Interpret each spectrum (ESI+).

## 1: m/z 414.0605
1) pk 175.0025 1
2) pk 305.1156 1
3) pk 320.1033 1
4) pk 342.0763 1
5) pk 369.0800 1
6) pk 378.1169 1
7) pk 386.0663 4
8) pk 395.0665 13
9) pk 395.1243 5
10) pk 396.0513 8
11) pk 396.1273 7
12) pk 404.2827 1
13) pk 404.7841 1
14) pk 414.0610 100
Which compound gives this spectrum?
Losses from the precursor: H2O to 396.0513, CO to 386.0663. Elutes at 54.7 min.

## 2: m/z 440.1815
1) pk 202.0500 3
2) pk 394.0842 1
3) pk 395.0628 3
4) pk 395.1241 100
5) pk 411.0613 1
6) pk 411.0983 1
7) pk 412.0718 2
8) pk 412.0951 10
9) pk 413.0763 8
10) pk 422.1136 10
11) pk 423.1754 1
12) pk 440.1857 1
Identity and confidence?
C23H26N3O6+; most likely C23H25N3O6 as [M+H]+. No structure assigned. Likely class: Camptothecins. Elutes at 56.2 min.
Peak assignments: 395.1241 = C21H19N2O6+ (loss of C2H7N); 440.1857 = precursor
Structure candidates for C23H25N3O6 [M+H]+, most likely first: CCC(O)(C(=O)O)c1cc2n(c(=O)c1CO)Cc1cc3c(CN(C)C)c(O)ccc3nc1-2: 0.28; not listed: 0.72

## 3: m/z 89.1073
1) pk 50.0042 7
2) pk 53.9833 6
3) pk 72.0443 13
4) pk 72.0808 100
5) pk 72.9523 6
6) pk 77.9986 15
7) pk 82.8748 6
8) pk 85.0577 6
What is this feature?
Tentatively Putrescine, NCCCCN (C4H12N2, [M+H]+). Likely class: Organonitrogen compounds. Elutes at 56.4 min.
Peak assignments: 72.0808 = C4H10N+ (loss of NH3)
Structure candidates for C4H12N2 [M+H]+, most likely first: Putrescine, NCCCCN: 0.58; not listed: 0.42

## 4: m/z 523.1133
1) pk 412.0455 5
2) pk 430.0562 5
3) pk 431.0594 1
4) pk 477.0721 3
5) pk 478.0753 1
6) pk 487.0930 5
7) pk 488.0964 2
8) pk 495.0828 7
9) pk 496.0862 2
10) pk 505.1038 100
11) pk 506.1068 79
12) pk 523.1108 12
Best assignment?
Losses from the precursor: H2O to 505.1038. Tentative formulas, best first: C27H20N2NaO8+ (score 0.09, explains 100%). Elutes at 56.4 min.

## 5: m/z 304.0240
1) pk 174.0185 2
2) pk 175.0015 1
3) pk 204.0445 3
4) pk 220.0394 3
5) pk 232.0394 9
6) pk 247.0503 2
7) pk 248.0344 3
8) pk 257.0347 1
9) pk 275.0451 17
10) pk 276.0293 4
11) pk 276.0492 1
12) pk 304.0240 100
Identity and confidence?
Likely metal adduct ion. Elutes at 56.8 min.

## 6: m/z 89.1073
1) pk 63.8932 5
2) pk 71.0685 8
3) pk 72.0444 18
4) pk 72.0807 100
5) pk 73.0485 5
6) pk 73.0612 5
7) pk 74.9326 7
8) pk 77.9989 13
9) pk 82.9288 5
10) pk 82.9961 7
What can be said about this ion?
Tentatively Putrescine, NCCCCN (C4H12N2, [M+H]+). Likely class: Organonitrogen compounds. Elutes at 57.5 min.
Peak assignments: 72.0807 = C4H10N+ (loss of NH3)
Structure candidates for C4H12N2 [M+H]+, most likely first: Putrescine, NCCCCN: 0.59; not listed: 0.41

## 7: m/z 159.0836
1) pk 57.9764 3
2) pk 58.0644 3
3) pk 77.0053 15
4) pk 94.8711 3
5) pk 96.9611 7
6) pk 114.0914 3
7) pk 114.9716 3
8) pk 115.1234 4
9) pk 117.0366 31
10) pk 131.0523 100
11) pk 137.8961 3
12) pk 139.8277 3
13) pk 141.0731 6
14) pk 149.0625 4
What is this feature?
C8H15OS+; most likely C8H14OS as [M+H]+. No structure assigned. Elutes at 58.0 min.
Peak assignments: 77.0053 = C2H5OS+ (loss of C6H10); 117.0366 = C5H9OS+ (loss of C3H6); 131.0523 = C6H11OS+ (loss of C2H4); 141.0731 = C8H13S+ (loss of H2O)

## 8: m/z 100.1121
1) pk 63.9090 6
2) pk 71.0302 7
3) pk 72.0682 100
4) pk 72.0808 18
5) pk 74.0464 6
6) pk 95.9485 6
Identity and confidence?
C6H14N+; most likely C6H13N as [M+H]+. No structure assigned. Some main peaks are unassigned, so the spectrum may be mixed. Elutes at 58.3 min.

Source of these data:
Source given for the study: environmental samples
MS platform: LTQ Orbitrap Velos Pro
Sample: time: day 28; treatment: DBNPA biocide; health: hydraulic fracturing impacted; microcosm type: abiotic; setting: Alex Branch stream; material: stream water
Title: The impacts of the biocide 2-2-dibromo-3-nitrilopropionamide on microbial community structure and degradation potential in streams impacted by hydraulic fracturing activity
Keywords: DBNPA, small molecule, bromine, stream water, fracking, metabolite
